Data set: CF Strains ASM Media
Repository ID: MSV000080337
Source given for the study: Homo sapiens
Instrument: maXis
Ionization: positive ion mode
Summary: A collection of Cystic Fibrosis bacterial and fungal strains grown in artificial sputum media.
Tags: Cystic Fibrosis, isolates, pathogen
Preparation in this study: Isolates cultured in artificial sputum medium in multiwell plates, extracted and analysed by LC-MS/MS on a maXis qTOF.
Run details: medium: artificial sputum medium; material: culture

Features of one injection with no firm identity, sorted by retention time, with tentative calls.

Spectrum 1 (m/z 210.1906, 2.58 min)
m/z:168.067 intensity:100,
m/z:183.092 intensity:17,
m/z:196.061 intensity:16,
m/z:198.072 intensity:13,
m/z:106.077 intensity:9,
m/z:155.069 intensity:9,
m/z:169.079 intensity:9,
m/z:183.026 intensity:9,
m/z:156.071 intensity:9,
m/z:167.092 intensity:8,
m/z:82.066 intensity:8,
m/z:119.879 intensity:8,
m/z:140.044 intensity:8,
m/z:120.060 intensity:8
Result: No confident formula. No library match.

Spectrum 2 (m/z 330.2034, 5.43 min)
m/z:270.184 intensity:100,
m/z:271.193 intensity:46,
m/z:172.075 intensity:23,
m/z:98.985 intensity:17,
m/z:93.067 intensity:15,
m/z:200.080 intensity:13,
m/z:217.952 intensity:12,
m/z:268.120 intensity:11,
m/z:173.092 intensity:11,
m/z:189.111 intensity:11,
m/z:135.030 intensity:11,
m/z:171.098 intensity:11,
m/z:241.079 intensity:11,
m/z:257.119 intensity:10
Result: Ion formula probably C20H28NO3+. Another ion of the same compound would help confirm this.
Annotated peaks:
172.075 C11H10NO+
257.119 C16H17O3+ (loss of C4H11N)
270.184 C18H24NO+ (loss of C2H4O2)

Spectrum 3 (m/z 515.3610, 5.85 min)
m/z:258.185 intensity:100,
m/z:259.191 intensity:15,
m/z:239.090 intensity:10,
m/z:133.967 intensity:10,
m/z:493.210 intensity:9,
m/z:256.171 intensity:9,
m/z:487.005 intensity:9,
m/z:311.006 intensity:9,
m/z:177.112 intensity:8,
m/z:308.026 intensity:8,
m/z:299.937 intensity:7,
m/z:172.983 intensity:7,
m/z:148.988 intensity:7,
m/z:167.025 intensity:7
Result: The ion is C34H47N2O2+. This scan alone may not settle the call.
Annotated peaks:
256.171 C17H22NO+
258.185 C17H24NO+

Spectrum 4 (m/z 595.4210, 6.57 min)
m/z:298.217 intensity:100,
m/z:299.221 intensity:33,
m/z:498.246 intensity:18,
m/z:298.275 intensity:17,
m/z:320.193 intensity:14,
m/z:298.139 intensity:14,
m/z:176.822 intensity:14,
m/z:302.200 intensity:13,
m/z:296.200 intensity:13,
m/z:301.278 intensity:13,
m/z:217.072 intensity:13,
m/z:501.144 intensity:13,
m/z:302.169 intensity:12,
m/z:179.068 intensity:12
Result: Ion formula probably C40H55N2O2+. This scan alone may not settle the call. Some main peaks are unassigned, so the spectrum may be mixed.

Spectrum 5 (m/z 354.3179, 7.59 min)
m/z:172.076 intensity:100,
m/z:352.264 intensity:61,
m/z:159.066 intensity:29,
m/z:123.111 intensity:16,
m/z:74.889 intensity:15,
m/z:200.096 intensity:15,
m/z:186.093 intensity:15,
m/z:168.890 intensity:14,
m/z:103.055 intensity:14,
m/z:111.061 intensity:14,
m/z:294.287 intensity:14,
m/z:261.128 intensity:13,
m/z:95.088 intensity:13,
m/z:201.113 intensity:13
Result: By mass alone: 103.055 C8H7+. No confident formula. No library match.

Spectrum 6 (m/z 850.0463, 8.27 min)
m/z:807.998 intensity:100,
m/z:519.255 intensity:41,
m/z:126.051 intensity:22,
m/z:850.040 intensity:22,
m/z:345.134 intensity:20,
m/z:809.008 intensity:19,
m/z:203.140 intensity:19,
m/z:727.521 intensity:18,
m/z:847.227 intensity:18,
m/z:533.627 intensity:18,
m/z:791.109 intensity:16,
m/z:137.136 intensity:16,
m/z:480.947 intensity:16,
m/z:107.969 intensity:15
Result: Losses from the precursor: C3H6 to 807.998. No confident formula. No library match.

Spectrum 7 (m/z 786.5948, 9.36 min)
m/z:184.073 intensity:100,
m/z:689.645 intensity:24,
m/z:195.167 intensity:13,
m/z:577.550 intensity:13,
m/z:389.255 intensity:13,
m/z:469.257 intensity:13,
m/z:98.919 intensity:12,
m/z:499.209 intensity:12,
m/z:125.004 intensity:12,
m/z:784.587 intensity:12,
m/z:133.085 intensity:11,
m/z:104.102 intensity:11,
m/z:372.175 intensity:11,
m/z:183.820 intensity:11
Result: Ion formula probably C44H85NO8P+. This scan alone may not settle the call.

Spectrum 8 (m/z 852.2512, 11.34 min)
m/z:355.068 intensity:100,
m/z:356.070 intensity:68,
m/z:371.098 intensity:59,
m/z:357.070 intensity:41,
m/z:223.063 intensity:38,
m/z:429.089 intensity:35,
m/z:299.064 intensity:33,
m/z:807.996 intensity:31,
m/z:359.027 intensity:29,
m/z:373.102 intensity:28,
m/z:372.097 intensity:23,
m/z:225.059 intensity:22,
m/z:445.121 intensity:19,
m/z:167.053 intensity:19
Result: Reads as siloxane background ion.
